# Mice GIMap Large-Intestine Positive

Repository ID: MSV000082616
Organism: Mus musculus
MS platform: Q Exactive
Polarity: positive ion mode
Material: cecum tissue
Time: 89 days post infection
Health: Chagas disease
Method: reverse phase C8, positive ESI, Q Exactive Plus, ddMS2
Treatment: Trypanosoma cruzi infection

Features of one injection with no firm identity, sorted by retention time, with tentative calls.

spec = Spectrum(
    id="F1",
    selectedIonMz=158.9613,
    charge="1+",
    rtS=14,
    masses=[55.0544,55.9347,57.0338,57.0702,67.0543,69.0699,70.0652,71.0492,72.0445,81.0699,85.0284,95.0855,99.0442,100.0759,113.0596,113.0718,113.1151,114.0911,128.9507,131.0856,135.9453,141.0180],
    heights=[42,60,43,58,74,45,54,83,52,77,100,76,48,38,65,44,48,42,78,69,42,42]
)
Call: Probably not a sample metabolite as such: iron adduct ion, FeC3H5NO3+. This scan alone may not settle the call.

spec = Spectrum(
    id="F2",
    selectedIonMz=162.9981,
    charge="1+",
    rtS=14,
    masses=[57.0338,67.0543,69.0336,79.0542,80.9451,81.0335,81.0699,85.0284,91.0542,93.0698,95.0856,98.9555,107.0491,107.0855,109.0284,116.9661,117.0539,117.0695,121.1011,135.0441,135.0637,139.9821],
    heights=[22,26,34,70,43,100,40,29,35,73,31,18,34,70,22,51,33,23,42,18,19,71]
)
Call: Reads as inorganic or metal-containing ion. This scan alone may not settle the call.

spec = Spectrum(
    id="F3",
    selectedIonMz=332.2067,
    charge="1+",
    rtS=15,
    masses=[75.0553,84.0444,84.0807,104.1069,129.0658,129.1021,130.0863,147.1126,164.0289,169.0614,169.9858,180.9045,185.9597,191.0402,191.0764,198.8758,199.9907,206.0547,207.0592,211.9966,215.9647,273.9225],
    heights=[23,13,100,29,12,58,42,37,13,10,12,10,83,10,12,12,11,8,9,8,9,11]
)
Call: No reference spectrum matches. Formula: undetermined. Small ions: 147.1126 C6H15N2O2+, 130.0863 C6H12NO2+, 129.1021 C6H13N2O+, 129.0658 C5H9N2O2+, 104.1069 C5H14NO+, 84.0807 C5H10N+, 84.0444 C4H6NO+, 75.0553 C2H7N2O+.

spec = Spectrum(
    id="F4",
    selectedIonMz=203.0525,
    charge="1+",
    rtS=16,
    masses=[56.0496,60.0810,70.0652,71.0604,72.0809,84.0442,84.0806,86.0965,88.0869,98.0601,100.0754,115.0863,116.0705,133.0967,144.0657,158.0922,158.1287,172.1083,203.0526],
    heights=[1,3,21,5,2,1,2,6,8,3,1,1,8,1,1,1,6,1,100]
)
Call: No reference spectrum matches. Formula: undetermined. Small ions: 98.0601 C5H8NO+, 84.0442 C4H6NO+, 71.0604 C3H7N2+.

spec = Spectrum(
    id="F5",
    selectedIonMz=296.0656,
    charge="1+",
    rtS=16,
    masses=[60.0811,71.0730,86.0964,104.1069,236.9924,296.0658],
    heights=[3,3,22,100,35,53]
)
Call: Likely Glycero-3-phosphocholine, C[N+](C)(C)CCOP(=O)([O-])OCC(O)CO (C8H20NO6P, [M+K]+). Class: Glycerophospholipids.
Candidates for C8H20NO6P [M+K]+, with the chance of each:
Glycero-3-phosphocholine, C[N+](C)(C)CCOP(=O)([O-])OCC(O)CO 87%
something else 13%
Peak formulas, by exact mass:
86.0964 = C5H12N+
104.1069 = C5H14NO+ choline
236.9924 = C5H11KO6P+ (*CCOP(=O)([O-])OCC(O)CO)
296.0658 = C8H20KNO6P+ precursor

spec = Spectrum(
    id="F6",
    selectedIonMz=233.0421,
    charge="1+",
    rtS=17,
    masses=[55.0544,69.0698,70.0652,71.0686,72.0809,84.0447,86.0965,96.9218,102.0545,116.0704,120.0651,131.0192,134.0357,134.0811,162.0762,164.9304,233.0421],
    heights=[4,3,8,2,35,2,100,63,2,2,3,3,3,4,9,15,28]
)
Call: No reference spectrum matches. Formula: undetermined. Small ions: 72.0809 C4H10N+, 70.0652 C4H8N+.

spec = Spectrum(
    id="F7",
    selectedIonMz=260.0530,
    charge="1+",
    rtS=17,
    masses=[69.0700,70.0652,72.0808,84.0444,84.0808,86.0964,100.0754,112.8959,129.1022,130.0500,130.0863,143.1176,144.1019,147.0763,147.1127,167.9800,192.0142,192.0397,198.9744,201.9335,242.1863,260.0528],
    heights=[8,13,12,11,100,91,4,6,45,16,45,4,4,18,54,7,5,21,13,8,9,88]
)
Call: Tentative composition C6H15NO8P+. This spectrum alone may not be enough to confirm it.
Candidates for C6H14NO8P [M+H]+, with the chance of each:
glycero-3-phosphoserine, NC(COP(=O)(O)OCC(O)CO)C(=O)O 46%
something else 54%
Peak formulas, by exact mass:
69.0700 = C5H9+ (loss of CH6NO8P)
70.0652 = C4H8N+ (loss of C2H7O8P)
72.0808 = C4H10N+ (loss of C2H5O8P)
84.0444 = C4H6NO+ (loss of C2H9O7P)
84.0808 = C5H10N+ (loss of CH5O8P)
86.0964 = C5H12N+ (loss of CH3O8P)
100.0754 = C5H10NO+ (loss of CH5O7P)
130.0500 = C5H8NO3+ (loss of CH7O5P)
130.0863 = C6H12NO2+ (loss of H3O6P)
260.0528 = C6H15NO8P+ precursor

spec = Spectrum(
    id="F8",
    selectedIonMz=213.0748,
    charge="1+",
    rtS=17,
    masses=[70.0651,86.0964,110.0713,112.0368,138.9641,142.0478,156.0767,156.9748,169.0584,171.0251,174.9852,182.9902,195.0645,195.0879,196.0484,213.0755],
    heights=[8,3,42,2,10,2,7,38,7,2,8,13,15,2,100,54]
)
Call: Tentative composition C6H14KN4O2+.
Candidates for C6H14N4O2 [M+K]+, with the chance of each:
Arginine, NC(N)=NCCCC(N)C(=O)O 31%
something else 69%
Peak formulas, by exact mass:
70.0651 = C4H8N+ (loss of C2H6KN3O2)
110.0713 = C5H8N3+ (loss of CH6KNO2)
156.0767 = C6H10N3O2+ (loss of H4KN)
195.0645 = C6H12KN4O+ (loss of H2O)
196.0484 = C6H11KN3O2+ (loss of NH3)
213.0755 = C6H14KN4O2+ precursor

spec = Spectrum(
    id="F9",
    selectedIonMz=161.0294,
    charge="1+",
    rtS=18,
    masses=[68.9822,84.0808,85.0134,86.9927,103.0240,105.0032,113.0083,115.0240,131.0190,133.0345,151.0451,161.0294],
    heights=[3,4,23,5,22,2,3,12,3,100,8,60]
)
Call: Probably not a sample metabolite as such: magnesium adduct ion, MgC4H9O5+.

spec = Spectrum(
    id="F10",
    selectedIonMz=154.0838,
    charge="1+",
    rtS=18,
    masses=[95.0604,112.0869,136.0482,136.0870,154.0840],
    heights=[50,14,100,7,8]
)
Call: Ion formula C6H13NNaO2+; adduct and structure open. Another ion of the same compound would help confirm this.

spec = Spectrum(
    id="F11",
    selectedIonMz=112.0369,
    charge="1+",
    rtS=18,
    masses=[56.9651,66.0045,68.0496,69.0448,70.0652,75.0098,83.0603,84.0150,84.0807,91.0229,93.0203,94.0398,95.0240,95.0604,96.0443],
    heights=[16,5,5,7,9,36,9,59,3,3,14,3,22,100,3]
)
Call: Tentative composition C3H7NNaO2+. Possibly formed in the source. Some main peaks are unassigned, so the spectrum may be mixed.

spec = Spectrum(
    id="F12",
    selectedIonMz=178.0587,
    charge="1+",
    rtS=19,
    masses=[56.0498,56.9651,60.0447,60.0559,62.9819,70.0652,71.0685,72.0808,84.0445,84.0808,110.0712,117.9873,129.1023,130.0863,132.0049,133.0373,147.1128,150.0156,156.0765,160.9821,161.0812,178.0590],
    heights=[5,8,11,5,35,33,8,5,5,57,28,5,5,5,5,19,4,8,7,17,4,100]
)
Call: Ion formula C6H9N3NaO2+; adduct and structure open.

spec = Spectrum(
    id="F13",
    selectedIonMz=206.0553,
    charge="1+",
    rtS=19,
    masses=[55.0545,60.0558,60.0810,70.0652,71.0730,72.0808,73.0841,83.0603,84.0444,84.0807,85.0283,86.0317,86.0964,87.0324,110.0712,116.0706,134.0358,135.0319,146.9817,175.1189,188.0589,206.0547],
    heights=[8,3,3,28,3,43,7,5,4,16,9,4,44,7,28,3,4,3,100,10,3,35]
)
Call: Likely Phosphocholine, C[N+](C)(C)CCOP(=O)([O-])O (C5H14NO4P, [M+Na]+). This scan alone may not settle the call.
Candidates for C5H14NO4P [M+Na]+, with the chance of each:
Phosphocholine, C[N+](C)(C)CCOP(=O)([O-])O 83%
something else 17%
Peak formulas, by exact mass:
55.0545 = C4H7+ (loss of CH7NNaO4P)
70.0652 = C4H8N+ (loss of CH6NaO4P)
72.0808 = C4H10N+ (loss of CH4NaO4P)
84.0807 = C5H10N+ (loss of H4NaO4P)
86.0964 = C5H12N+ (loss of H2NaO4P)
146.9817 = C2H5NaO4P+ (loss of C3H9N)
206.0547 = C5H14NNaO4P+ precursor

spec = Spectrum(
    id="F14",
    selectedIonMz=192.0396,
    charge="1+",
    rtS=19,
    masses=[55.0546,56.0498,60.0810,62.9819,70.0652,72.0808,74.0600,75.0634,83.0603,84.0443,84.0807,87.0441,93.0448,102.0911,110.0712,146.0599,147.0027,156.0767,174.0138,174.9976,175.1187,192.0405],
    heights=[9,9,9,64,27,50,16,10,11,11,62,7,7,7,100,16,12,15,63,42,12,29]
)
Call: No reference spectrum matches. Formula: undetermined. Small ions: 93.0448 C5H5N2+, 87.0441 C4H7O2+, 84.0443 C4H6NO+, 83.0603 C4H7N2+, 56.0498 C3H6N+.

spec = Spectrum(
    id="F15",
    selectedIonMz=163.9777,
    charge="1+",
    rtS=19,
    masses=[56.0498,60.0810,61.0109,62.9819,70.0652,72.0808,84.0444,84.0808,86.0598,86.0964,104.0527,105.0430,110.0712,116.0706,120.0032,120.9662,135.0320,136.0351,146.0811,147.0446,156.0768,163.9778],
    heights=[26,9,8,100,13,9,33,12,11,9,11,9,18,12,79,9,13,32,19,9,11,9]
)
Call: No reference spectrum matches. Formula: undetermined.

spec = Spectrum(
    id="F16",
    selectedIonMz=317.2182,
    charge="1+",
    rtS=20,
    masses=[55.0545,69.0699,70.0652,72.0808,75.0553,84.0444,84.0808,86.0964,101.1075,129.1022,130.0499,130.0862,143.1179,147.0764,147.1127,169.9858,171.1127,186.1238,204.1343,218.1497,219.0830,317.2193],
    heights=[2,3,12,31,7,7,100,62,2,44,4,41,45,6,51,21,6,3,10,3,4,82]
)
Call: [M+H]+ of C14H28N4O4; a weak lead is isoleucylglycyllysine, CCC(C)C(N)C(=O)NCC(=O)NC(CCCCN)C(=O)O or something close to it. Class: Polypeptides.
Candidates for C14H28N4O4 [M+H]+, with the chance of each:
leucylglycyllysine, CC(C)CC(N)C(=O)NCC(=O)NC(CCCCN)C(=O)O 9%
isoleucylglycyllysine, CCC(C)C(N)C(=O)NCC(=O)NC(CCCCN)C(=O)O 7%
glycylisoleucyllysine, CCC(C)C(NC(=O)CN)C(=O)NC(CCCCN)C(=O)O 4%
something else 80%
Peak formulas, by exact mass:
70.0652 = C4H8N+
72.0808 = C4H10N+
75.0553 = C2H7N2O+
84.0444 = C4H6NO+
84.0808 = C5H10N+
86.0964 = C5H12N+
129.1022 = C6H13N2O+ (loss of C8H16N2O3)
130.0862 = C6H12NO2+ (loss of C8H17N3O2)
143.1179 = C7H15N2O+ (loss of C7H14N2O3)
147.0764 = C5H11N2O3+ (loss of C9H18N2O)
147.1127 = C6H15N2O2+ (loss of C8H14N2O2)
171.1127 = C8H15N2O2+ (loss of C6H14N2O2)
204.1343 = C8H18N3O3+ (loss of C6H11NO)
317.2193 = C14H29N4O4+ precursor

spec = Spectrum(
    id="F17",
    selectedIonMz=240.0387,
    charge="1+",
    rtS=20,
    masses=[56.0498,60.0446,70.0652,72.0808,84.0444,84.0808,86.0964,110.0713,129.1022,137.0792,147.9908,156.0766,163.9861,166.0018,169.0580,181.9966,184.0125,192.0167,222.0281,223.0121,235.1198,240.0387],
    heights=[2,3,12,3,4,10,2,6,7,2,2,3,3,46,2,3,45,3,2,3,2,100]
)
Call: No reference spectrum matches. Formula: undetermined. Small ions: 156.0766 C6H10N3O2+, 84.0444 C4H6NO+, 60.0446 C2H6NO+.

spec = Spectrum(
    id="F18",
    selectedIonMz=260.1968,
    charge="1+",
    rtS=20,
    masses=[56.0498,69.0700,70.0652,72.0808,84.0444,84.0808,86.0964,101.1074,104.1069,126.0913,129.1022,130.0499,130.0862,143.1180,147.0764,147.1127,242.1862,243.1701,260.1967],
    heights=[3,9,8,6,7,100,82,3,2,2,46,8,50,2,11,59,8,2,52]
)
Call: C12H26N3O3+; most likely C12H25N3O3 as [M+H]+. No structure assigned. Class: Carboxylic acids and derivatives.
Candidates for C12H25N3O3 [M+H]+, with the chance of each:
isoleucyl-lysine, CCC(C)C(N)C(=O)NC(CCCCN)C(=O)O 20%
leucyllysine, CC(C)CC(N)C(=O)NC(CCCCN)C(=O)O 12%
something else 68%
Peak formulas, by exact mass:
69.0700 = C5H9+ (loss of C7H17N3O3)
70.0652 = C4H8N+ (loss of C8H18N2O3)
72.0808 = C4H10N+ (loss of C8H16N2O3)
84.0444 = C4H6NO+ (loss of C8H20N2O2)
84.0808 = C5H10N+ (loss of C7H16N2O3)
86.0964 = C5H12N+ (loss of C7H14N2O3)
129.1022 = C6H13N2O+ (loss of C6H13NO2)
130.0499 = C5H8NO3+ (loss of C7H18N2)
130.0862 = C6H12NO2+ (loss of C6H14N2O)
147.0764 = C5H11N2O3+ (loss of C7H15N)
147.1127 = C6H15N2O2+ (loss of C6H11NO)
242.1862 = C12H24N3O2+ (loss of H2O)
260.1967 = C12H26N3O3+ precursor

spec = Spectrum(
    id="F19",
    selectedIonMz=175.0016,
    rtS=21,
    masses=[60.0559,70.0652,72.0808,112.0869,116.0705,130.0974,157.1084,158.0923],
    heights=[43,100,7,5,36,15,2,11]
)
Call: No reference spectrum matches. Formula: undetermined.

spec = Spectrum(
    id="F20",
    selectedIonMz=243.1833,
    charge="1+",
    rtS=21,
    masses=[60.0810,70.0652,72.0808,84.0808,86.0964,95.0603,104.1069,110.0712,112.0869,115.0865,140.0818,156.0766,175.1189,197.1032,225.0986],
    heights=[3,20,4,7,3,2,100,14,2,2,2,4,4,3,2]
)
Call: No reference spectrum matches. Formula: undetermined. Small ions: 110.0712 C5H8N3+, 104.1069 C5H14NO+, 84.0808 C5H10N+, 70.0652 C4H8N+.

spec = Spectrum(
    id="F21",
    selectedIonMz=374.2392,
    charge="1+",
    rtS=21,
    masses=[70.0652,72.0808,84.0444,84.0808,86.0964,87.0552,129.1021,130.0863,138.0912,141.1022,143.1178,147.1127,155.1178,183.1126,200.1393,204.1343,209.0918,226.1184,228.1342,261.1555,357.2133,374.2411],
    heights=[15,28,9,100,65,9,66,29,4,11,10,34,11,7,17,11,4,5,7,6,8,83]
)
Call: [M+H]+ of C16H31N5O5; a weak lead is asparagylleucyllysine, CC(C)CC(NC(=O)C(N)CC(N)=O)C(=O)NC(CCCCN)C(=O)O or something close to it. Class: Polypeptides.
Candidates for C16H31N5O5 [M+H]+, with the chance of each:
asparagylleucyllysine, CC(C)CC(NC(=O)C(N)CC(N)=O)C(=O)NC(CCCCN)C(=O)O 21%
asparagylisoleucyllysine, CCC(C)C(NC(=O)C(N)CC(N)=O)C(=O)NC(CCCCN)C(=O)O 7%
something else 72%
Peak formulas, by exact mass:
70.0652 = C4H8N+
72.0808 = C4H10N+
84.0444 = C4H6NO+
84.0808 = C5H10N+
86.0964 = C5H12N+
87.0552 = C3H7N2O+
129.1021 = C6H13N2O+
130.0863 = C6H12NO2+
138.0912 = C8H12NO+
141.1022 = C7H13N2O+
143.1178 = C7H15N2O+
147.1127 = C6H15N2O2+
155.1178 = C8H15N2O+
183.1126 = C9H15N2O2+ (loss of C7H17N3O3)
200.1393 = C9H18N3O2+ (loss of C7H14N2O3)
204.1343 = C8H18N3O3+ (loss of C8H14N2O2)
226.1184 = C10H16N3O3+ (loss of C6H16N2O2)
228.1342 = C10H18N3O3+ (loss of C6H14N2O2)
261.1555 = C10H21N4O4+ (loss of C6H11NO)
357.2133 = C16H29N4O5+ (loss of NH3)
374.2411 = C16H32N5O5+ precursor

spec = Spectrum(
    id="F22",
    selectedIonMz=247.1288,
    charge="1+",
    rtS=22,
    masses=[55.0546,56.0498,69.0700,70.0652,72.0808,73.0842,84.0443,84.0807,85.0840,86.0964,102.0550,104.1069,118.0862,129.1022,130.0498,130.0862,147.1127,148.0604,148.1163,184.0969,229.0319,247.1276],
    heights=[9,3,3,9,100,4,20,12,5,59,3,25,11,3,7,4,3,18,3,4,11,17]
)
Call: [M+H]+ of C10H18N2O5; probably Val-Glu, CC(C)C(N)C(=O)NC(CCC(=O)O)C(=O)O or a near isomer. Class: Carboxylic acids and derivatives.
Candidates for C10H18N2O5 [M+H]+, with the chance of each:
Val-Glu, CC(C)C(N)C(=O)NC(CCC(=O)O)C(=O)O 71%
something else 29%
Peak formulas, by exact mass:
55.0546 = C4H7+ (loss of C6H12N2O5)
70.0652 = C4H8N+ (loss of C6H11NO5)
72.0808 = C4H10N+ (loss of C6H9NO5)
84.0443 = C4H6NO+ (loss of C6H13NO4)
84.0807 = C5H10N+ (loss of C5H9NO5)
86.0964 = C5H12N+ (loss of C5H7NO5)
104.1069 = C5H14NO+ (loss of C5H5NO4)
118.0862 = C5H12NO2+ (loss of C5H7NO3)
130.0498 = C5H8NO3+ (loss of C5H11NO2)
148.0604 = C5H10NO4+ (loss of C5H9NO)
247.1276 = C10H19N2O5+ precursor
